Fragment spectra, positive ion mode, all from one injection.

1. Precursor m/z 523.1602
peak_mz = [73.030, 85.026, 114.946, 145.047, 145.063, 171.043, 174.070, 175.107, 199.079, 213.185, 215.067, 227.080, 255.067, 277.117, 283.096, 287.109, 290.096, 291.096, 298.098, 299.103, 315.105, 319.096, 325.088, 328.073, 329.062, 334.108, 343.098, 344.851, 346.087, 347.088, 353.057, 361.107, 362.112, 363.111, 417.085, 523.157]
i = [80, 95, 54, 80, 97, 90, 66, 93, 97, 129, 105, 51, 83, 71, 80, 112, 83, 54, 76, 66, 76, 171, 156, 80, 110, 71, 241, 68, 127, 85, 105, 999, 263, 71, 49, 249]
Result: Ion formula probably C28H27O10+. This scan alone may not settle the call. Retention time: 594 s.

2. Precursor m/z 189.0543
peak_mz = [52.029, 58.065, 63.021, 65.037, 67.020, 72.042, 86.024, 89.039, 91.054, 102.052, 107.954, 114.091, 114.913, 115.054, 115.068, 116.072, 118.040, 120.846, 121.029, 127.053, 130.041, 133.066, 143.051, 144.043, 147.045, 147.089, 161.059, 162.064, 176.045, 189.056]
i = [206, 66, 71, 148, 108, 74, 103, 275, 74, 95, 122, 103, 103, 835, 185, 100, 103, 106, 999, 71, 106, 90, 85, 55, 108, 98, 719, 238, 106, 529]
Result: Likely formula C11H8O3 ([M+H]+, ion C11H9O3+). This scan alone may not settle the call. (p = 0.81). Retention time: 601 s.
Structure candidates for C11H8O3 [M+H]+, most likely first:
7-Methyljuglone, Cc1cc(O)c2c(c1)C(=O)C=CC2=O, p=19%
Phthiocol, CC1=C(O)c2ccccc2C(=O)C1=O, p=12%
Plumbagin, CC1=CC(=O)c2c(O)cccc2C1=O, p=8%
Isoplumbagin, CC1=CC(=O)c2cccc(O)c2C1=O, p=6%
something else, p=55%

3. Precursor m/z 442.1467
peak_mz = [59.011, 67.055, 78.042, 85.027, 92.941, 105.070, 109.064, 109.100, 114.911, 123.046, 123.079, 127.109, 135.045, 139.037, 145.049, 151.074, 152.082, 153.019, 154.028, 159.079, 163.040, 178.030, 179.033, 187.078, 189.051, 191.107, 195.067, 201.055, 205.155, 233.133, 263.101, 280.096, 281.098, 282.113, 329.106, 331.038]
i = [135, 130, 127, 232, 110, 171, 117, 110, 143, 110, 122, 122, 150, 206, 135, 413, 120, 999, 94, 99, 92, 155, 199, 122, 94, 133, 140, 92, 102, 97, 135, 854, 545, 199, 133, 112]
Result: Neutral losses: C6H10O5 to 280.096. Small ions: 109.100 C8H13+, 105.070 C8H9+. Retention time: 608 s.

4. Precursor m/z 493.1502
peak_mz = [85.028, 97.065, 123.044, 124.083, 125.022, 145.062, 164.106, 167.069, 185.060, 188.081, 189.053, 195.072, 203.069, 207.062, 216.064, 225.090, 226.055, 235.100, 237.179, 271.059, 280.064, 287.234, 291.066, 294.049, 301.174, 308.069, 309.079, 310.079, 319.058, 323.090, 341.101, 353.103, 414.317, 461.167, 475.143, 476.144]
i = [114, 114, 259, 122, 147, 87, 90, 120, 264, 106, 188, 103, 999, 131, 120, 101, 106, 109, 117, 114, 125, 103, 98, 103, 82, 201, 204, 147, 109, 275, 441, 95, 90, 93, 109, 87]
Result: Small ions: 123.044 C7H7O2+, 97.065 C6H9O+, 85.028 C4H5O2+. Retention time: 651 s.

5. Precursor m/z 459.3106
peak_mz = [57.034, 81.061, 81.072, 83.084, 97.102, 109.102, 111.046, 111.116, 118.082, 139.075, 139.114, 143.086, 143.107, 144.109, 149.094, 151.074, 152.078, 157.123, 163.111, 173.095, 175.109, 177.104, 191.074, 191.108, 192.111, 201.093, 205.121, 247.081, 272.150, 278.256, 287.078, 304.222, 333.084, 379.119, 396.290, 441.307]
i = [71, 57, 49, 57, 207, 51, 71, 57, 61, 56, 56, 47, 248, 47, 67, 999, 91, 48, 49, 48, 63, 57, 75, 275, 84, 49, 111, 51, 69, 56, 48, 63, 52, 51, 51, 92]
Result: Ion formula probably C28H43O5+. This scan alone may not settle the call. (p = 0.87). Retention time: 679 s.

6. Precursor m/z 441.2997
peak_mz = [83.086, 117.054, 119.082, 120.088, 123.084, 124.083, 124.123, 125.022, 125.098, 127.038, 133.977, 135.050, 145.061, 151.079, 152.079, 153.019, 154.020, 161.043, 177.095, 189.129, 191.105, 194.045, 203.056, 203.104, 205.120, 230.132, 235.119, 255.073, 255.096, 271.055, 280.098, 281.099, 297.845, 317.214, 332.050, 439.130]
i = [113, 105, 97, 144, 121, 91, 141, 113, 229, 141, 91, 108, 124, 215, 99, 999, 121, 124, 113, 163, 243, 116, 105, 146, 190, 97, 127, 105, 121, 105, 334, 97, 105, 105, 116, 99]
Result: Small ions: 145.061 C5H9N2O3+, 117.054 C5H9O3+, 83.086 C6H11+. Retention time: 680 s.

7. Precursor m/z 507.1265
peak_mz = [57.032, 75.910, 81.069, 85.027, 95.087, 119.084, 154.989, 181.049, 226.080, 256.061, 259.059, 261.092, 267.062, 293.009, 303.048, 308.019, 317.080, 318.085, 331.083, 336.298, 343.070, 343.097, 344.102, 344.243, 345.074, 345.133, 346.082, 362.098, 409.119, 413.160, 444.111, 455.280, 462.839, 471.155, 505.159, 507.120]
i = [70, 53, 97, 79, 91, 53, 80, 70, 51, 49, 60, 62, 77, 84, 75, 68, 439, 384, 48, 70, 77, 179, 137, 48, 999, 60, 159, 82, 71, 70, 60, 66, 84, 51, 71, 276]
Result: Neutral losses: C6H10O5 to 345.074. Small ions: 85.027 C4H5O2+, 81.069 C6H9+. Retention time: 681 s.

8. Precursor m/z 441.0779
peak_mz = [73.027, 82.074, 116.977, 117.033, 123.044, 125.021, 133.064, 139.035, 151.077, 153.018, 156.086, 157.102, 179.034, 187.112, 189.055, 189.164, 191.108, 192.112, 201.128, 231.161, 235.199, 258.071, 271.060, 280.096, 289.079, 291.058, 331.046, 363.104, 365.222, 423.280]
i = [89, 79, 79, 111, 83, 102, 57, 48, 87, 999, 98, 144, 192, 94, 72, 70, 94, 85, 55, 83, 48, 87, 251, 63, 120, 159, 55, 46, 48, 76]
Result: Ion formula probably C20H18NaO10+. (p = 0.87). Retention time: 699 s.

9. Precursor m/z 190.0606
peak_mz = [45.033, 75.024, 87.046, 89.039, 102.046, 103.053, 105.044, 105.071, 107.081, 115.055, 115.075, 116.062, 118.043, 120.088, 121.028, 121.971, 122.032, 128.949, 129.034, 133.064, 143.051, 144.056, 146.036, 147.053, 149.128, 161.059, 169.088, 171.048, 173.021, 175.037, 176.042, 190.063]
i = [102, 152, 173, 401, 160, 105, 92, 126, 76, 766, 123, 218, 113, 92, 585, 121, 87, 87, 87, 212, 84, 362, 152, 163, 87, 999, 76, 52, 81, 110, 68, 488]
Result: Neutral losses: CH2O2 to 144.056. Small ions: 105.044 C6H5N2+, 89.039 C7H5+, 45.033 C2H5O+. Retention time: 729 s.

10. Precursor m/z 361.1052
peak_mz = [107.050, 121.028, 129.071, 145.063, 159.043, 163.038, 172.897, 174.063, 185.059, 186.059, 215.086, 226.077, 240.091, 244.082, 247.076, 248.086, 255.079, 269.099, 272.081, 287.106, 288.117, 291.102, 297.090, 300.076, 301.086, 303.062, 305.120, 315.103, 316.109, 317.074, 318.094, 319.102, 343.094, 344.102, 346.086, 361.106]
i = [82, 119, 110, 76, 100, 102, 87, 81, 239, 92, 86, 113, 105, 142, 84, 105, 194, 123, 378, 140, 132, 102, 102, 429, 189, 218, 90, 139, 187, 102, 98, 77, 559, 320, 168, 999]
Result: Fragments: 343.094 C22H15O4+, 255.079 C19H11O+, 185.059 C12H9O2+. Ion formula probably C22H17O5+. Retention time: 729 s.

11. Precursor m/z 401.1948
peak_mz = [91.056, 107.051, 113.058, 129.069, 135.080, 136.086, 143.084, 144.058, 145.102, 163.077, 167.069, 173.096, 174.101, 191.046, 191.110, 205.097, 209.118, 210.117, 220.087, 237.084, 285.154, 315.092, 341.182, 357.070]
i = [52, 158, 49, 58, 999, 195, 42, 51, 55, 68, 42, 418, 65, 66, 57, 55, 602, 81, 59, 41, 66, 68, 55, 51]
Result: Likely formula C23H28O6 ([M+H]+, ion C23H29O6+). This scan alone may not settle the call. (p = 0.77). Retention time: 758 s.

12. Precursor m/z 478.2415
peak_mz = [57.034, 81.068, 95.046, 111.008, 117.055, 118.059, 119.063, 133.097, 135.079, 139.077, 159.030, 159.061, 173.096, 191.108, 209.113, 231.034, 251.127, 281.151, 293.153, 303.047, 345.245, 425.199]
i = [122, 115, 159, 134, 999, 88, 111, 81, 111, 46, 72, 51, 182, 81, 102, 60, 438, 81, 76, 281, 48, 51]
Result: Ion formula probably C25H36NO8+. The call may need more than this one scan. (p = 0.54). Retention time: 890 s.
Structure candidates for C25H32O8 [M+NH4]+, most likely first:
CC(=O)OCC(O)COc1ccc(C(C)(C)c2ccc(OCC(O)COC(C)=O)cc2)cc1, p=10%
something else, p=90%

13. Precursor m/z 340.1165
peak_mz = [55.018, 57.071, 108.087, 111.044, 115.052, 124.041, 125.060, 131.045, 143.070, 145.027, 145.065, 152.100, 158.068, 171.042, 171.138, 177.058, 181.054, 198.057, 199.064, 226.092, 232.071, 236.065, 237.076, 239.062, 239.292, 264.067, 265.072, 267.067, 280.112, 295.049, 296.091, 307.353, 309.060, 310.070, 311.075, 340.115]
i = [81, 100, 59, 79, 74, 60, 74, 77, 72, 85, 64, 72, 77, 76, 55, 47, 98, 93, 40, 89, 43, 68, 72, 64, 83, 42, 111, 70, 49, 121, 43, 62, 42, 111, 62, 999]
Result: Assigned ions: 310.070 C17H12NO5+, 125.060 C7H9O2+, 111.044 C6H7O2+, 55.018 C3H3O+. Ion formula probably C19H18NO5+. Retention time: 899 s.

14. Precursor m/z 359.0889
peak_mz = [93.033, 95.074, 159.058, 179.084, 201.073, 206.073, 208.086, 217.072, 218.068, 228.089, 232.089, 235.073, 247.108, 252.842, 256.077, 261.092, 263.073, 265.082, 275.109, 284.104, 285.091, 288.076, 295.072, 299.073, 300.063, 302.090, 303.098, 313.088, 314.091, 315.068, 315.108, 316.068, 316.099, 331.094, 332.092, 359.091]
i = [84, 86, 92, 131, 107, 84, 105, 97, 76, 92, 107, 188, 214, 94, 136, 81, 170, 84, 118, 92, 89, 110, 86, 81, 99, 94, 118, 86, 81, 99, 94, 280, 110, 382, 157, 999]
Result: Ion formula probably C22H15O5+. This scan alone may not settle the call. Retention time: 943 s.

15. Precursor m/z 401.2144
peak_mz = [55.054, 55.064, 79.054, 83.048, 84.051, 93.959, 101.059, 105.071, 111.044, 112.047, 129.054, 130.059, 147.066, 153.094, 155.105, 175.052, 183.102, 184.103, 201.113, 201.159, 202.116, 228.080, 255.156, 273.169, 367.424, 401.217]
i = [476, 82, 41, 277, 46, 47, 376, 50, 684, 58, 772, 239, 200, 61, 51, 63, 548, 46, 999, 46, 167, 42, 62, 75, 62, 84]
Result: Fragment formulas: 183.102 C10H15O3+, 129.054 C6H9O3+, 111.044 C6H7O2+, 55.054 C4H7+. The ion is C20H33O8+. Likely class: Carboxylic acids and derivatives. (p = 1.00). Retention time: 945 s.

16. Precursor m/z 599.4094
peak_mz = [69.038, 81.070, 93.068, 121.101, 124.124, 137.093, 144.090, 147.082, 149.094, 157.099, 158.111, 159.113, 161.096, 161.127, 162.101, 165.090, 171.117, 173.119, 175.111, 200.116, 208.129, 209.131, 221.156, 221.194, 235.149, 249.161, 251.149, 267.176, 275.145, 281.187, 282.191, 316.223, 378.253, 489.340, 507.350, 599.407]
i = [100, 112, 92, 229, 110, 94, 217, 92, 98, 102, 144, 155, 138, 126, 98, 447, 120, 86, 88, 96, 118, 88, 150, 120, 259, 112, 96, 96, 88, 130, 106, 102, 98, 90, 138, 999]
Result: Small ions: 171.117 C13H15+, 121.101 C9H13+, 81.070 C6H9+. Retention time: 953 s.

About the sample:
Organism: Nepenthes x ventrata
Mass spectrometer: Bruker Daltonics maXis series
Run details: material: leaf blade; treatment: untreated (no prey); time: 72 h; extract: polar (methanol buffer); method: concentrated injection, positive mode
Project: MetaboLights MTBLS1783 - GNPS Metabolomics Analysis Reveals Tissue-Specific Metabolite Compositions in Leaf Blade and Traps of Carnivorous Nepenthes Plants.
